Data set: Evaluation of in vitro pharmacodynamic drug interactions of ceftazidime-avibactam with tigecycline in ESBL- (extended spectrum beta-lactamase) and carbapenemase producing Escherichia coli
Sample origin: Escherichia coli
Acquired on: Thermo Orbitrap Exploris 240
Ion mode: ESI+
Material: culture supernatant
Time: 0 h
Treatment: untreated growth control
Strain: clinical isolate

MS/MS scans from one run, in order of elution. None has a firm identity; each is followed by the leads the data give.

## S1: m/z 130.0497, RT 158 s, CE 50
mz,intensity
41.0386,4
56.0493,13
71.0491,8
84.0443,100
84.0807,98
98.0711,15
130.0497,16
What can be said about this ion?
Composition C5H8NO3+; not identified further.

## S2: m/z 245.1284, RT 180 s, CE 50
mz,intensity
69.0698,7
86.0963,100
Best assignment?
Tentatively cyclo(L-Phe-D-Pro), O=C1NC(Cc2ccccc2)C(=O)N2CCCC12 or a related isomer (C14H16N2O2, [M+H]+). Estimated probability 0.64. The spectrum may be mixed.
Ranked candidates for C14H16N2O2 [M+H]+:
  cyclo(L-Phe-D-Pro), O=C1NC(Cc2ccccc2)C(=O)N2CCCC12 (0.33)
  none of these (0.67)
Peak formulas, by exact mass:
  69.0698 = C5H9+
  86.0963 = C5H12N+

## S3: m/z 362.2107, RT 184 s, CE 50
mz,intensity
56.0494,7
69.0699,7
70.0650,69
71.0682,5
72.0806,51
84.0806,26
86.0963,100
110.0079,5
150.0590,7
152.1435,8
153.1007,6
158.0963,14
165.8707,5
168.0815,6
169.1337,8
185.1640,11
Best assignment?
C16H32N3O4S+; most likely C16H31N3O4S as [M+H]+. No structure assigned. Estimated probability 0.79.
Peak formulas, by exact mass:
  56.0494 = C3H6N+
  69.0699 = C5H9+
  70.0650 = C4H8N+
  72.0806 = C4H10N+
  84.0806 = C5H10N+
  86.0963 = C5H12N+
  150.0590 = C5H12NO2S+
  152.1435 = C10H18N+
  158.0963 = C11H12N+
  168.0815 = C12H10N+
  169.1337 = C9H17N2O+
  185.1640 = C10H21N2O+

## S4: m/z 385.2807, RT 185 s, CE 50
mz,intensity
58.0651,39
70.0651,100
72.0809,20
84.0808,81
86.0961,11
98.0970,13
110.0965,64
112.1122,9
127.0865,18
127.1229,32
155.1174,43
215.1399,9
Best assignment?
Ion formula probably C19H37N4O4+. Estimated probability 0.53.
Peak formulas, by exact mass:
  58.0651 = C3H8N+
  70.0651 = C4H8N+
  72.0809 = C4H10N+
  84.0808 = C5H10N+
  86.0961 = C5H12N+
  98.0970 = C6H12N+
  110.0965 = C7H12N+
  112.1122 = C7H14N+
  127.0865 = C6H11N2O+
  127.1229 = C7H15N2+
  155.1174 = C8H15N2O+

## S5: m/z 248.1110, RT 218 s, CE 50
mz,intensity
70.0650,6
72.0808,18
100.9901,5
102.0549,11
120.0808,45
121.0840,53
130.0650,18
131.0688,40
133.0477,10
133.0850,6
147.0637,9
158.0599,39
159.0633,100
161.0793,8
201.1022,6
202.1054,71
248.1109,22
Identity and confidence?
Composition C13H15N2O3+; not identified further. What was isolated is the M+1 isotope of that ion.

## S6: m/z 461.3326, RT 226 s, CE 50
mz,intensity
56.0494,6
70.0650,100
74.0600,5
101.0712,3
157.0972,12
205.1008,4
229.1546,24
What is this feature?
Ion formula probably C22H45N4O6+. This ion alone may not settle the call. Estimated probability 0.65. The spectrum may be mixed.
Peak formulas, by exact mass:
  56.0494 = C3H6N+
  70.0650 = C4H8N+
  74.0600 = C3H8NO+
  157.0972 = C7H13N2O2+
  229.1546 = C11H21N2O3+

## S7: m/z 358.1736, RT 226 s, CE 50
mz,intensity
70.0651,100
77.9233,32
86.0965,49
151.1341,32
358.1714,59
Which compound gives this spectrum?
Tentatively Ala-Val-Phe, CC(N)C(=O)NC(C(=O)NC(Cc1ccccc1)C(=O)O)C(C)C or a related isomer (C17H25N3O4, [M+Na]+). This ion alone may not settle the call. Estimated probability 0.51.
Peak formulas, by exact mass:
  70.0651 = C4H8N+
  86.0965 = C5H12N+
  358.1714 = C17H25N3NaO4+ precursor

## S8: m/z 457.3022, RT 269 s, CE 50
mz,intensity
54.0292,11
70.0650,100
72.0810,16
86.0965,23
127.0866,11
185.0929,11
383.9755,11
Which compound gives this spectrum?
By mass alone: 127.0866 C6H11N2O+, 86.0965 C5H12N+, 72.0810 C4H10N+, 70.0650 C4H8N+. Often a marker: 86.0965 (leucine or isoleucine immonium), 70.0650 (proline immonium); isomers are possible. Formula: undetermined. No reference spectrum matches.

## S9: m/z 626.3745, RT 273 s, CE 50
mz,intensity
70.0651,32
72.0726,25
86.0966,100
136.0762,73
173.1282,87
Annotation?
By mass alone: 173.1282 C8H17N2O2+, 86.0966 C5H12N+, 70.0651 C4H8N+. Often a marker: 86.0966 (leucine or isoleucine immonium), 70.0651 (proline immonium); isomers are possible. Formula: undetermined. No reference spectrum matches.

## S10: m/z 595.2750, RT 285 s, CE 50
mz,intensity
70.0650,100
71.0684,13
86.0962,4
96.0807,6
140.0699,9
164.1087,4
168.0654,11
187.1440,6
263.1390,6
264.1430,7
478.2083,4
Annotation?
By mass alone: 168.0654 C8H10NO3+, 96.0807 C6H10N+, 70.0650 C4H8N+. Often a marker: 70.0650 (proline immonium); isomers are possible. Tentative formulas, best first: C32H40FN4O4S+ (90% of fragment height). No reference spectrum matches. The spectrum may be mixed.

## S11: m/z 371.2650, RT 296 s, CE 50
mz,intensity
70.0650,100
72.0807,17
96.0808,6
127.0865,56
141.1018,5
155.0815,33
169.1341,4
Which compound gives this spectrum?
Ion formula probably C18H35N4O4+. Estimated probability 0.51. The spectrum may be mixed.
Peak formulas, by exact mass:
  70.0650 = C4H8N+
  72.0807 = C4H10N+
  96.0808 = C6H10N+
  127.0865 = C6H11N2O+
  141.1018 = C7H13N2O+
  155.0815 = C7H11N2O2+

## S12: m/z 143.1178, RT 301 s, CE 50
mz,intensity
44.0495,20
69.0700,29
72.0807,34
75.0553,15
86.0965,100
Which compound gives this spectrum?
C7H15N2O+; most likely C7H14N2O as [M+H]+. No structure assigned. Estimated probability 0.85.
Peak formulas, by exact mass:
  44.0495 = C2H6N+
  69.0700 = C5H9+
  72.0807 = C4H10N+
  75.0553 = C2H7N2O+
  86.0965 = C5H12N+

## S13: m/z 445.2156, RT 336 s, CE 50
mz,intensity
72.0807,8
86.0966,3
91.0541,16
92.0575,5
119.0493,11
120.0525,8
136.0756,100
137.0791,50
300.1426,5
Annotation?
Tentatively Tyr-Tyr-Val, CC(C)C(NC(=O)C(Cc1ccc(O)cc1)NC(=O)C(N)Cc1ccc(O)cc1)C(=O)O or a related isomer (C23H29N3O6, [M+H]+). What was isolated is the M+1 isotope of that ion. Estimated probability 0.67.

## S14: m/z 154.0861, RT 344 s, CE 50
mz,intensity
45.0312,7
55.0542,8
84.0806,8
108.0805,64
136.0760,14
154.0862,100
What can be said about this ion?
C8H12NO2+; most likely C8H11NO2 as [M+H]+. No structure assigned. Estimated probability 0.90.
Peak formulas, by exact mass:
  55.0542 = C4H7+
  84.0806 = C5H10N+
  108.0805 = C7H10N+
  136.0760 = C8H10NO+
  154.0862 = C8H12NO2+ precursor

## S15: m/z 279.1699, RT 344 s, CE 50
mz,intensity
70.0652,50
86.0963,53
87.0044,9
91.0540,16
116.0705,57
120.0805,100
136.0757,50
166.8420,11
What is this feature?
C15H23N2O3+; most likely C15H22N2O3 as [M+H]+. No structure assigned. Class: Carboxylic acids and derivatives. This scan alone may not settle the call. Estimated probability 0.87. The spectrum may be mixed.
Ranked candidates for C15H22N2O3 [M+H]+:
  Phenylalanylisoleucine, CCC(C)C(NC(=O)C(N)Cc1ccccc1)C(=O)O (0.19)
  H-Leu-Phe-OH, CC(C)CC(N)C(=O)NC(Cc1ccccc1)C(=O)O (0.05)
  none of these (0.76)
Peak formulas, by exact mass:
  70.0652 = C4H8N+
  86.0963 = C5H12N+
  91.0540 = C7H7+
  116.0705 = C5H10NO2+
  120.0805 = C8H10N+
  136.0757 = C8H10NO+

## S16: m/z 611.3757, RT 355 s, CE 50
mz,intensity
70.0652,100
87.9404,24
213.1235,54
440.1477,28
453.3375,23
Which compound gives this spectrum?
By mass alone: 70.0652 C4H8N+. Often a marker: 70.0652 (proline immonium); isomers are possible. Tentative formulas, best first: C27H56N4O9P+ (68% of fragment height). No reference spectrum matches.

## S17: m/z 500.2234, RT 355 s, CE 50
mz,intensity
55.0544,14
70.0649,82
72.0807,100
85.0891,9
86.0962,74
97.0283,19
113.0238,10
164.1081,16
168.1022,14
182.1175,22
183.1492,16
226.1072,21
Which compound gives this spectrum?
By mass alone: 97.0283 C5H5O2+, 86.0962 C5H12N+, 72.0807 C4H10N+, 70.0649 C4H8N+, 55.0544 C4H7+. Often a marker: 86.0962 (leucine or isoleucine immonium), 70.0649 (proline immonium); isomers are possible. Formula: undetermined. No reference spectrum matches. The spectrum may be mixed.

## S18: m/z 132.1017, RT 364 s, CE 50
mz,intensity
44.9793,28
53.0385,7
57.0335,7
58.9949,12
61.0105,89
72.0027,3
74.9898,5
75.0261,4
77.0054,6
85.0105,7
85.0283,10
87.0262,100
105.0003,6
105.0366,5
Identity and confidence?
Composition C6H14NO2+; not identified further. Possibly formed in the source. Much of the strong signal is not assigned to this ion.

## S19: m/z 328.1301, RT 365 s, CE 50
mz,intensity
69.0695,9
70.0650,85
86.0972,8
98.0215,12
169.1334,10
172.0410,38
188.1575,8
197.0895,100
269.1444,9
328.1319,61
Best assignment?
By mass alone: 70.0650 C4H8N+, 69.0695 C5H9+. Often a marker: 70.0650 (proline immonium); isomers are possible. Formula: undetermined. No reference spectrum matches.

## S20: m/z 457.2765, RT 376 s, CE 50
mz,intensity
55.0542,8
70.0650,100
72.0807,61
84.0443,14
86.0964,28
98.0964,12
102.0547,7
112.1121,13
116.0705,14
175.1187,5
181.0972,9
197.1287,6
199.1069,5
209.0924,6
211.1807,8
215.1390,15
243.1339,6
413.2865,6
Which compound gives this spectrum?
By mass alone: 116.0705 C5H10NO2+, 112.1121 C7H14N+, 102.0547 C4H8NO2+, 98.0964 C6H12N+, 86.0964 C5H12N+, 84.0443 C4H6NO+, 72.0807 C4H10N+, 70.0650 C4H8N+, 55.0542 C4H7+. Often a marker: 86.0964 (leucine or isoleucine immonium), 70.0650 (proline immonium); isomers are possible. Formula: undetermined. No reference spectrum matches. The spectrum may be mixed.

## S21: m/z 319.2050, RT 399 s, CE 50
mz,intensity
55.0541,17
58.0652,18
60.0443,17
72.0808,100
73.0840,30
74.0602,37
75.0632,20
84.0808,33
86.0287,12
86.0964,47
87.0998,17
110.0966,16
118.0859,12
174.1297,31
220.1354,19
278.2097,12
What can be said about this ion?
C14H28N3O5+; most likely C14H27N3O5 as [M+H]+. No structure assigned. What was isolated is the M+1 isotope of that ion. Estimated probability 0.91.

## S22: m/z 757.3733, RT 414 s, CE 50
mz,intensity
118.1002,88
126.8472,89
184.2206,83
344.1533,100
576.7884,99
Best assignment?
Composition C32H58KN6O12+; not identified further. This ion alone may not settle the call. Much of the strong signal is not assigned to this ion.

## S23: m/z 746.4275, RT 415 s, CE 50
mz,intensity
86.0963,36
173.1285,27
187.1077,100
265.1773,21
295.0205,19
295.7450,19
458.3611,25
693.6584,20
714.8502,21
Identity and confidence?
By mass alone: 173.1285 C8H17N2O2+, 86.0963 C5H12N+. Often a marker: 86.0963 (leucine or isoleucine immonium); isomers are possible. Formula: undetermined. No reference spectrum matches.

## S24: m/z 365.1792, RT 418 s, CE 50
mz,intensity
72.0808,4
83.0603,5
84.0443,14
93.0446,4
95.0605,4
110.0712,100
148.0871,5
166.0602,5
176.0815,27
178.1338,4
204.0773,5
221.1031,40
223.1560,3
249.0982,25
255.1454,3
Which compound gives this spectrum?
C15H26N4NaO5+; most likely C15H26N4O5 as [M+Na]+. No structure assigned. This scan alone may not settle the call. Estimated probability 0.93.
Ranked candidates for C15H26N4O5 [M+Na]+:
  CC(NC(=O)C1CCCN1C(=O)CNC(=O)C(N)C(C)C)C(=O)O (in silico) (0.07)
  CC(NC(=O)C1CCCN1C(=O)C(NC(=O)CN)C(C)C)C(=O)O (in silico) (0.06)
  none of these (0.87)
Peak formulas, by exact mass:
  72.0808 = C4H10N+
  83.0603 = C4H7N2+
  84.0443 = C4H6NO+
  95.0605 = C5H7N2+
  110.0712 = C5H8N3+
  148.0871 = C8H10N3+
  166.0602 = C7H8N3O2+
  176.0815 = C9H10N3O+
  221.1031 = C10H13N4O2+

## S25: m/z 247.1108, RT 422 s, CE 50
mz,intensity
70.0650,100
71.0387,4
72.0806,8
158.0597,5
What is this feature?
Ion formula probably C10H19N2O3S+. Class: Carboxylic acids and derivatives. Estimated probability 0.61.
Peak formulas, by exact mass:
  70.0650 = C4H8N+
  72.0806 = C4H10N+
